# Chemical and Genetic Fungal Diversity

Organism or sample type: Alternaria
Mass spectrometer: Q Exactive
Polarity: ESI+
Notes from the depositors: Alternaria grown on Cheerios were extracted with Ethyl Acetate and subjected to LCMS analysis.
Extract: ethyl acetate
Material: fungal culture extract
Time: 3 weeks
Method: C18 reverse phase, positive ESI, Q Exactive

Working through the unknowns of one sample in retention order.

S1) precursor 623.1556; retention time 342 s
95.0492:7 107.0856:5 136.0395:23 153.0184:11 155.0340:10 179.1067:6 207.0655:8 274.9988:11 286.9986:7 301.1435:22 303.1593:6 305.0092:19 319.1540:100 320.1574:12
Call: Fragments with one fitting formula: 155.0340 C7H7O4+, 107.0856 C8H11+, 95.0492 C6H7O+. Formula: undetermined. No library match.

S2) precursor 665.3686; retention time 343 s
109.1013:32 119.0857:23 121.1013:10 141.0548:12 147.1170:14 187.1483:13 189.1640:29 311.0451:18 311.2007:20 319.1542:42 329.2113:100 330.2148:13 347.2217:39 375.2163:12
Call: Candidate ion formulas, none certain: C39H53O9+, score 0.77. Top candidate: [M+H]+ of C39H52O9. Assuming C39H53O9+: peaks explained: 375.2163 C22H31O5+, 347.2217 C21H31O4+, 329.2113 C21H29O3+, 319.1542 C18H23O5+, 311.2007 C21H27O2+, 189.1640 C14H21+, 187.1483 C14H19+, 147.1170 C11H15+, 141.0548 C7H9O3+, 121.1013 C9H13+, 119.0857 C9H11+, 109.1013 C8H13+. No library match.

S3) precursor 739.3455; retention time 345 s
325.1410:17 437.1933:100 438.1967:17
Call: Candidate ion formulas, none certain: C37H56O13P+, score 0.22. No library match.

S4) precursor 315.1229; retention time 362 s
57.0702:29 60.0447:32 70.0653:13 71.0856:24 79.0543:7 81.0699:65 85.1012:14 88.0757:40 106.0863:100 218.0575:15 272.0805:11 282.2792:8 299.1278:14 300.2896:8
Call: Fragments with one fitting formula: 106.0863 C4H12NO2+, 88.0757 C4H10NO+, 85.1012 C6H13+, 81.0699 C6H9+, 79.0543 C6H7+, 71.0856 C5H11+, 70.0653 C4H8N+, 60.0447 C2H6NO+, 57.0702 C4H9+. Formula: undetermined. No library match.

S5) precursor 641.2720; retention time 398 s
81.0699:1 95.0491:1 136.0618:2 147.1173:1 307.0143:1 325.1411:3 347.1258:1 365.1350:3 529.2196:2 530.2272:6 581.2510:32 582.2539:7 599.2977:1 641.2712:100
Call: Ion formula probably C36H42NaO9+. (p = 0.64).
Fragment ions: m/z 641.2712 C36H42NaO9+ (precursor); m/z 581.2510 C34H38NaO7+; m/z 530.2272 C30H35NaO7+•; m/z 529.2196 C30H34NaO7+; m/z 365.1350 C20H22NaO5+; m/z 347.1258 C20H20NaO4+; m/z 325.1411 C18H22NaO4+

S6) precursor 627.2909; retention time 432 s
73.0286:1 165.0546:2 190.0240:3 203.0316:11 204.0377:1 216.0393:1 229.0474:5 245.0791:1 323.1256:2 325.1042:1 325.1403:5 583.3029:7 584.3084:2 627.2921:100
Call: Ion formula probably C36H44NaO8+. This ion alone may not settle the call. (p = 0.85).
Fragment ions: m/z 627.2921 C36H44NaO8+ (precursor); m/z 583.3029 C35H44NaO6+; m/z 325.1403 C18H22NaO4+; m/z 325.1042 C17H18NaO5+; m/z 323.1256 C18H20NaO4+; m/z 245.0791 C12H14NaO4+; m/z 229.0474 C11H10NaO4+; m/z 203.0316 C9H8NaO4+; m/z 190.0240 C8H7NaO4+•; m/z 165.0546 C9H9O3+; m/z 73.0286 C3H5O2+

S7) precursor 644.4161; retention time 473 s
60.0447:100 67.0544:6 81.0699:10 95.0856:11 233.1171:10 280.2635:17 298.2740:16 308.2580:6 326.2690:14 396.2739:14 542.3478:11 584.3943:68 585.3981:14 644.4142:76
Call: Ion formula probably C37H58NO8+. (p = 0.82).
Fragment ions: m/z 644.4142 C37H58NO8+ (precursor); m/z 584.3943 C35H54NO6+; m/z 542.3478 C32H48NO6+; m/z 396.2739 C22H38NO5+; m/z 326.2690 C19H36NO3+; m/z 308.2580 C19H34NO2+; m/z 298.2740 C18H36NO2+; m/z 280.2635 C18H34NO+; m/z 233.1171 C14H17O3+; m/z 95.0856 C7H11+; m/z 81.0699 C6H9+; m/z 67.0544 C5H7+; m/z 60.0447 C2H6NO+

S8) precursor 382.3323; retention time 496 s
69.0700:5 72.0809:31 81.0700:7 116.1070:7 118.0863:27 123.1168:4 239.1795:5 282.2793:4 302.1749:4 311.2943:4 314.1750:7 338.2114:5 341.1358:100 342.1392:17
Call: Ion C23H44NO3+, likely [M+H]+ of C23H43NO3; structure open. Much of the strong signal is not assigned to this ion.

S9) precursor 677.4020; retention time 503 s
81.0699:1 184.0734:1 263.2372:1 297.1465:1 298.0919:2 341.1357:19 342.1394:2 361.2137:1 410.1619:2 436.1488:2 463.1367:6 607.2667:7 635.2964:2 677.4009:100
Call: Ion formula probably C39H58NaO8+. (p = 0.69).
Fragment ions: m/z 677.4009 C39H58NaO8+ (precursor); m/z 361.2137 C23H30NaO2+; m/z 341.1357 C18H22NaO5+; m/z 297.1465 C17H22NaO3+; m/z 263.2372 C18H31O+; m/z 81.0699 C6H9+

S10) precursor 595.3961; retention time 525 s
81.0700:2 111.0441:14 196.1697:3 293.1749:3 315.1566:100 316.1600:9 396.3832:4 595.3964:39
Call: Ion formula probably C35H56NaO6+. This ion alone may not settle the call. (p = 0.81).
Fragment ions: m/z 595.3964 C35H56NaO6+ (precursor); m/z 315.1566 C17H24NaO4+; m/z 111.0441 C6H7O2+

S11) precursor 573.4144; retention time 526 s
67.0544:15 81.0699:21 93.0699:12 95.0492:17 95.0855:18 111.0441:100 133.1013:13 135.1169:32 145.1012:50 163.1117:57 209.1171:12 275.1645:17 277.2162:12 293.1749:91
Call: Ion formula probably C35H57O6+. (p = 0.83).
Fragment ions: m/z 293.1749 C17H25O4+; m/z 277.2162 C18H29O2+; m/z 275.1645 C17H23O3+; m/z 209.1171 C12H17O3+; m/z 163.1117 C11H15O+; m/z 145.1012 C11H13+; m/z 135.1169 C10H15+; m/z 133.1013 C10H13+; m/z 111.0441 C6H7O2+; m/z 95.0855 C7H11+; m/z 95.0492 C6H7O+; m/z 93.0699 C7H9+; m/z 81.0699 C6H9+; m/z 67.0544 C5H7+

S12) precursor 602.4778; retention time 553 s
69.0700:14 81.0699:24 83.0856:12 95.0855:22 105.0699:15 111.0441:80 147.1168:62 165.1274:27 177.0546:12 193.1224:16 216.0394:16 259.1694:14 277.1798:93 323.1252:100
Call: Fragments with one fitting formula: 165.1274 C11H17O+, 147.1168 C11H15+, 111.0441 C6H7O2+, 105.0699 C8H9+, 95.0855 C7H11+, 83.0856 C6H11+, 81.0699 C6H9+, 69.0700 C5H9+. Formula: undetermined. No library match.

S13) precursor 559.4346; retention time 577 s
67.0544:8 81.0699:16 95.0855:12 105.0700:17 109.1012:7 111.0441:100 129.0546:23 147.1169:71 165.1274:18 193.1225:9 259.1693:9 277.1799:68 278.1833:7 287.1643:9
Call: Ion formula probably C35H59O5+. A better scan would help confirm this. (p = 0.85).
Fragment ions: m/z 287.1643 C18H23O3+; m/z 277.1799 C17H25O3+; m/z 259.1693 C17H23O2+; m/z 193.1225 C12H17O2+; m/z 165.1274 C11H17O+; m/z 147.1169 C11H15+; m/z 129.0546 C6H9O3+; m/z 111.0441 C6H7O2+; m/z 109.1012 C8H13+; m/z 105.0700 C8H9+; m/z 95.0855 C7H11+; m/z 81.0699 C6H9+; m/z 67.0544 C5H7+

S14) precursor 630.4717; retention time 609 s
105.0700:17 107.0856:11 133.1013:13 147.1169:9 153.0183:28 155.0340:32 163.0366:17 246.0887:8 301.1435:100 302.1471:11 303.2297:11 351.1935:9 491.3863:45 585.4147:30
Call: Losses from the precursor: C2H7N to 585.4147. Fragments with one fitting formula: 155.0340 C7H7O4+, 147.1169 C11H15+, 133.1013 C10H13+, 107.0856 C8H11+, 105.0700 C8H9+. Formula: undetermined. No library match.

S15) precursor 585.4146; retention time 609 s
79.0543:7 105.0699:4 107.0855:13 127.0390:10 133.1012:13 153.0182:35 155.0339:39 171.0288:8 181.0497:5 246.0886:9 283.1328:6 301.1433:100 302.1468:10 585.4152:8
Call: Ion formula probably C36H57O6+. (p = 0.81).
Fragment ions: m/z 585.4152 C36H57O6+ (precursor); m/z 301.1433 C18H21O4+; m/z 283.1328 C18H19O3+; m/z 181.0497 C9H9O4+; m/z 171.0288 C7H7O5+; m/z 155.0339 C7H7O4+; m/z 153.0182 C7H5O4+; m/z 133.1012 C10H13+; m/z 127.0390 C6H7O3+; m/z 107.0855 C8H11+; m/z 105.0699 C8H9+; m/z 79.0543 C6H7+

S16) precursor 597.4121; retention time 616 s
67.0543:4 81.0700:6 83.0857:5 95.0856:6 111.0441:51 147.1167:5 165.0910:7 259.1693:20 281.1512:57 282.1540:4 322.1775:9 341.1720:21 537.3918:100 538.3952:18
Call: Ion formula probably C35H58NaO6+. (p = 0.60).
Fragment ions: m/z 537.3918 C33H54NaO4+; m/z 341.1720 C19H26NaO4+; m/z 281.1512 C17H22NaO2+; m/z 259.1693 C17H23O2+; m/z 165.0910 C10H13O2+; m/z 147.1167 C11H15+; m/z 111.0441 C6H7O2+; m/z 95.0856 C7H11+; m/z 83.0857 C6H11+; m/z 81.0700 C6H9+; m/z 67.0543 C5H7+

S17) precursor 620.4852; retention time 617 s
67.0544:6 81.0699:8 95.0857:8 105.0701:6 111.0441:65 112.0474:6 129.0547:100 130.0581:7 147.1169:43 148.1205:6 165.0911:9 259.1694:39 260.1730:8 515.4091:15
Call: Fragments with one fitting formula: 147.1169 C11H15+, 129.0547 C6H9O3+, 111.0441 C6H7O2+, 105.0701 C8H9+, 95.0857 C7H11+, 81.0699 C6H9+, 67.0544 C5H7+. Formula: undetermined. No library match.

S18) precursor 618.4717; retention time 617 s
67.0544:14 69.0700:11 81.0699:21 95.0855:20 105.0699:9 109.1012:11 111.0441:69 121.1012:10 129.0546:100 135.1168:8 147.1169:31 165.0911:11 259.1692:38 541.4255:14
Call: Candidate ion formulas, none certain: C37H64NO6+, score 0.53. Top candidate: [M+NH4]+ of C37H60O6. Assuming C37H64NO6+: main product ions: 541.4255 C35H57O4+, 259.1692 C17H23O2+, 165.0911 C10H13O2+, 147.1169 C11H15+, 135.1168 C10H15+, 129.0546 C6H9O3+, 121.1012 C9H13+, 111.0441 C6H7O2+, 109.1012 C8H13+, 105.0699 C8H9+, 95.0855 C7H11+, 81.0699 C6H9+, 69.0700 C5H9+, 67.0544 C5H7+. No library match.

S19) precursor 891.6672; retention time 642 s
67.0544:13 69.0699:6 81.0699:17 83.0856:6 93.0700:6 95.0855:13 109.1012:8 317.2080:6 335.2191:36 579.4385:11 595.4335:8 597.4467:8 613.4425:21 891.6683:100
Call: Fragments with one fitting formula: 109.1012 C8H13+, 95.0855 C7H11+, 93.0700 C7H9+, 83.0856 C6H11+, 81.0699 C6H9+, 69.0699 C5H9+, 67.0544 C5H7+. Formula: undetermined. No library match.

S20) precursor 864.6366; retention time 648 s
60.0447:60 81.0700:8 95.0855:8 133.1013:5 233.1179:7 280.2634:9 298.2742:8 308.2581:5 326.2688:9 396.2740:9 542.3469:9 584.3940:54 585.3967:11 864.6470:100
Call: Fragments with one fitting formula: 133.1013 C10H13+, 95.0855 C7H11+, 81.0700 C6H9+, 60.0447 C2H6NO+. Formula: undetermined. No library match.

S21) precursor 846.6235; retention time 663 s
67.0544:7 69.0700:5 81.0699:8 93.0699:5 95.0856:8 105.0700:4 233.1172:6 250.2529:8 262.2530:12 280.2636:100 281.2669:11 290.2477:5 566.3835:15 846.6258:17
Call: Fragments with one fitting formula: 95.0856 C7H11+, 81.0699 C6H9+, 67.0544 C5H7+. Formula: undetermined. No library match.

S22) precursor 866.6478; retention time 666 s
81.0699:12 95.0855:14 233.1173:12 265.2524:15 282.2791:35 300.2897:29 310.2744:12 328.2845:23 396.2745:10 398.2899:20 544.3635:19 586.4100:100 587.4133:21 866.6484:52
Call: Fragments with one fitting formula: 95.0855 C7H11+, 81.0699 C6H9+. Formula: undetermined. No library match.

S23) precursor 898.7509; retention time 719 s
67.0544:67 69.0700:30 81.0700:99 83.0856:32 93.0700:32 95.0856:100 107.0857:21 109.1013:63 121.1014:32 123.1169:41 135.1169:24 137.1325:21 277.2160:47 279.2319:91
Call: Fragments with one fitting formula: 137.1325 C10H17+, 135.1169 C10H15+, 123.1169 C9H15+, 121.1014 C9H13+, 109.1013 C8H13+, 107.0857 C8H11+, 95.0856 C7H11+, 93.0700 C7H9+, 83.0856 C6H11+, 81.0700 C6H9+, 69.0700 C5H9+, 67.0544 C5H7+. Formula: undetermined. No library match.

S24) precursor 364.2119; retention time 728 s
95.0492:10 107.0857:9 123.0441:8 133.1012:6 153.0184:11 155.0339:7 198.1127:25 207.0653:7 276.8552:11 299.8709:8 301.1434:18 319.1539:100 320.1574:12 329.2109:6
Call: Ion formula probably C20H30NO5+. (p = 0.63).
Fragment ions: m/z 319.1539 C18H23O5+; m/z 301.1434 C18H21O4+; m/z 207.0653 C11H11O4+; m/z 198.1127 C10H16NO3+; m/z 155.0339 C7H7O4+; m/z 153.0184 C7H5O4+; m/z 133.1012 C10H13+; m/z 123.0441 C7H7O2+; m/z 107.0857 C8H11+; m/z 95.0492 C6H7O+
